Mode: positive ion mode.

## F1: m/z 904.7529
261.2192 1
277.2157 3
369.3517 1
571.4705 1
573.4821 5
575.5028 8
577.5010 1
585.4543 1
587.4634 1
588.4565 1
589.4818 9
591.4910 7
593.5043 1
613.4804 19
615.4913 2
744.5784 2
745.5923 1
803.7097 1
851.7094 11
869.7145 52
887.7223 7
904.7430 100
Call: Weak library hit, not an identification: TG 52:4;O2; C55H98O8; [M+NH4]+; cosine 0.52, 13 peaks. Retention time: 487 s.

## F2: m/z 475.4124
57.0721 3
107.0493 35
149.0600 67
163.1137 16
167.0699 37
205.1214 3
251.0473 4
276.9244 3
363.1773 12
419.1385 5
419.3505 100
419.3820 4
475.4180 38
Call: [M+H]+ of C31H54O3; a weak lead is octadecyl 3-(3-tert-butyl-4-hydroxyphenyl)propanoate, CCCCCCCCCCCCCCCCCCOC(=O)CCc1ccc(O)c(C(C)(C)C)c1 or something close to it. Likely class: Fatty Acyls. Retention time: 492 s.
Peak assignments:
m/z 475.4180 precursor
m/z 419.3505 C27H47O3+ (C4H8 lost)
m/z 167.0699 C9H11O3+
m/z 149.0600 C9H9O2+
m/z 107.0493 C7H7O+
Possible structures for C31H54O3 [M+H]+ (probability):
octadecyl 3-(3-tert-butyl-4-hydroxyphenyl)propanoate, CCCCCCCCCCCCCCCCCCOC(=O)CCc1ccc(O)c(C(C)(C)C)c1, p=0.58
tetradecyl 3-(3,5-ditert-butyl-4-hydroxyphenyl)propanoate, CCCCCCCCCCCCCCOC(=O)CCc1cc(C(C)(C)C)c(O)c(C(C)(C)C)c1, p=0.06
octadecan-2-yl 3-(3-tert-butyl-4-hydroxyphenyl)propanoate, CCCCCCCCCCCCCCCCC(C)OC(=O)CCc1ccc(O)c(C(C)(C)C)c1, p=0.04
octadecyl 3-(2-tert-butyl-4-hydroxyphenyl)propanoate, CCCCCCCCCCCCCCCCCCOC(=O)CCc1ccc(O)cc1C(C)(C)C, p=0.04
something else, p=0.28

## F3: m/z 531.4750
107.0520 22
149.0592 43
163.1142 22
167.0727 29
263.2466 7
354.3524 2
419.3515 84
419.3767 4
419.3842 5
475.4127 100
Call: [M+H]+ of C35H62O3; probably Irganox 1076, CCCCCCCCCCCCCCCCCCOC(=O)CCc1cc(C(C)(C)C)c(O)c(C(C)(C)C)c1 or a near isomer. Likely class: Fatty Acyls. Retention time: 492 s.
Peak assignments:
m/z 475.4127 C31H55O3+ (C4H8 lost)
m/z 419.3515 C27H47O3+
m/z 149.0592 C9H9O2+
Possible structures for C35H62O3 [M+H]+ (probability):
Irganox 1076, CCCCCCCCCCCCCCCCCCOC(=O)CCc1cc(C(C)(C)C)c(O)c(C(C)(C)C)c1, p=0.77
something else, p=0.23

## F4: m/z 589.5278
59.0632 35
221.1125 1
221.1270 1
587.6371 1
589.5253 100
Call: The ion is C37H69N2O3+. Another ion of the same compound would help confirm this. Retention time: 492 s.

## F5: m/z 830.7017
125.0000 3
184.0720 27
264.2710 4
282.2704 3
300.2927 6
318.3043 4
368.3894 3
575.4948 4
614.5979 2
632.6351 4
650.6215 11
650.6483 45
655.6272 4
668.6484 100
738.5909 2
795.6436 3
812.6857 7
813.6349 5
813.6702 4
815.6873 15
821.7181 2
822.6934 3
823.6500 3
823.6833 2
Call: Ion formula probably C48H96NO9+. Retention time: 493 s.
Peak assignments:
m/z 668.6484 C46H84O2+•
m/z 655.6272 C41H83O5+
m/z 650.6483 C42H84NO3+
m/z 650.6215 C45H80NO+
m/z 184.0720 C9H12O4+•

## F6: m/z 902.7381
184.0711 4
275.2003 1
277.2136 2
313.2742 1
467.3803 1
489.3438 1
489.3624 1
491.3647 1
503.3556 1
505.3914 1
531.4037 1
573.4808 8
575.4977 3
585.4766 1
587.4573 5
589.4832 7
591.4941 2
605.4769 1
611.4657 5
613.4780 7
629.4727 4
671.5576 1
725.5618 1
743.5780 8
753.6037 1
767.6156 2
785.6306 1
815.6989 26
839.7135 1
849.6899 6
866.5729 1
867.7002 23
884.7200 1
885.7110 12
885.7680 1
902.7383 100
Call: Ion formula probably C55H100NO8+. Retention time: 494 s.
Peak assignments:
m/z 902.7383 precursor
m/z 885.7110 C55H97O8+ (NH3 lost)
m/z 867.7002 C55H95O7+ (H2O + NH3 lost)
m/z 849.6899 C55H93O6+ (2 H2O + NH3 lost)
m/z 815.6989 C51H93NO6+•
m/z 743.5780 C46H79O7+
m/z 629.4727 C39H65O6+
m/z 613.4780 C39H65O5+
m/z 591.4941 C37H67O5+
m/z 589.4832 C37H65O5+
m/z 587.4573 C36H61NO5+•
m/z 505.3914 C31H53O5+
m/z 491.3647 C37H47+
m/z 489.3438 C26H49O8+

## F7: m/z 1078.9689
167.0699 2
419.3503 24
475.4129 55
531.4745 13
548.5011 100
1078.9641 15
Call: Ion formula probably C70H128NO6+. Another ion of the same compound would help confirm this. Much of the strong signal is not assigned to this ion. Retention time: 494 s.

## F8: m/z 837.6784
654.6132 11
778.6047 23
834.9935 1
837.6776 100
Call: Likely the lipid SM 42:1;O2 (C47H95N2O6P, [M+Na]+). Retention time: 498 s.
Peak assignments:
m/z 837.6776 precursor
m/z 778.6047 C44H86NNaO6P+ (C3H9N lost)

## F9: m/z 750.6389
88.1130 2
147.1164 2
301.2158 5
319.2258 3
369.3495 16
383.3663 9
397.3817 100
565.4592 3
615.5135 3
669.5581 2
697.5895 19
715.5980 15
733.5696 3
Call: Ranked ion formulas (unconfirmed): C49H84NO4+ 0.30. Retention time: 501 s.

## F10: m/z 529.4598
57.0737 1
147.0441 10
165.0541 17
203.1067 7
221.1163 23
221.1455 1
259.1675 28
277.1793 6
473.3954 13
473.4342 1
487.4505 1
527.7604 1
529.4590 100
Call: [M+H]+ of C35H60O3; a weak lead is CCCCCCCCCCCCCCCCCCOC(=O)C=Cc1cc(C(C)(C)C)c(O)c(C(C)(C)C)c1 or something close to it. Retention time: 502 s.
Peak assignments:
m/z 529.4590 precursor
m/z 473.3954 C31H53O3+ (C4H8 lost)
m/z 277.1793 C17H25O3+
m/z 259.1675 C17H23O2+
m/z 221.1163 C13H17O3+
m/z 203.1067 C13H15O2+
m/z 165.0541 C9H9O3+
m/z 147.0441 C9H7O2+
Possible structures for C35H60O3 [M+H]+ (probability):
CCCCCCCCCCCCCCCCCCOC(=O)C=Cc1cc(C(C)(C)C)c(O)c(C(C)(C)C)c1, p=0.68
something else, p=0.32

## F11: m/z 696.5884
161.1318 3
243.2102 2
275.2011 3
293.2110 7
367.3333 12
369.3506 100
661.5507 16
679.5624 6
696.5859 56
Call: Losses from the precursor: H2O + NH3 to 661.5507. Ranked ion formulas (unconfirmed): C45H78NO4+ 0.78; C40H78N3O6+ 0.17. The first would be C45H74O4 as [M+NH4]+. Assuming C45H78NO4+: fragment formulas: 679.5624 C45H75O4+, 661.5507 C45H73O3+, 369.3506 C27H45+, 367.3333 C27H43+, 293.2110 C18H29O3+. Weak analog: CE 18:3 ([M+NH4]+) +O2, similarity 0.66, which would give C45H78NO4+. Retention time: 503 s.

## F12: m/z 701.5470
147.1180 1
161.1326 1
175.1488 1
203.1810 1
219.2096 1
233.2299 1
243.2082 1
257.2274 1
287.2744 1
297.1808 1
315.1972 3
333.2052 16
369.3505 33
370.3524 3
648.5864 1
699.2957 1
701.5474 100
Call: Likely the lipid CE 18:3;O2 (C45H74O4, [M+Na]+). Another ion of the same compound would help confirm this. Retention time: 503 s.
Peak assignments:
m/z 701.5474 precursor
m/z 315.1972 C20H27O3+
m/z 147.1180 C11H15+

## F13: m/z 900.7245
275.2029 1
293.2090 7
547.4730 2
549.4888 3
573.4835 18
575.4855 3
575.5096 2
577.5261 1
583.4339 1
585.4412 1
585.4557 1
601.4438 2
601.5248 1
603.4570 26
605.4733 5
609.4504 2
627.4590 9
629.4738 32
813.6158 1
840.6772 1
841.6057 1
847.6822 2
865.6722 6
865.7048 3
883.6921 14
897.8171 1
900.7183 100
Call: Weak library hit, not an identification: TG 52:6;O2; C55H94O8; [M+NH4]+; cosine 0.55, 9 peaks. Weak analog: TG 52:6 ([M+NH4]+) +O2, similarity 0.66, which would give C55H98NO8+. Retention time: 504 s.

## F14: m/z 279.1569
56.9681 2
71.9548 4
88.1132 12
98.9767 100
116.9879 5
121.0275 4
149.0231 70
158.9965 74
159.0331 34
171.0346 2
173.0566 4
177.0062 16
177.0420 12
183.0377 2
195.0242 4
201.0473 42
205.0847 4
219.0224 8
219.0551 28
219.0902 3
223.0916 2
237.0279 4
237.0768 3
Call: Probably not a sample metabolite as such: calcium adduct ion, CaC10H27N2O4+. Retention time: 507 s.

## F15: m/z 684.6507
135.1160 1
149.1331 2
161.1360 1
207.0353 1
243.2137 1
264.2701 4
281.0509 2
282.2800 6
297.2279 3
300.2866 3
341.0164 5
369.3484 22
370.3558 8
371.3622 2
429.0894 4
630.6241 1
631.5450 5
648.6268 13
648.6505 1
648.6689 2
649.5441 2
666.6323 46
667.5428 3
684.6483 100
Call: The ion is C42H86NO5+. A better scan would help confirm this. Retention time: 508 s.

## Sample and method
Species: Rattus norvegicus
Treatment: caloric restriction 40%
Genotype: low capacity runner
Method: reversed phase LC-QTOF
Time: 52 weeks of diet
Material: plasma
Feeding state: Fast
Dataset: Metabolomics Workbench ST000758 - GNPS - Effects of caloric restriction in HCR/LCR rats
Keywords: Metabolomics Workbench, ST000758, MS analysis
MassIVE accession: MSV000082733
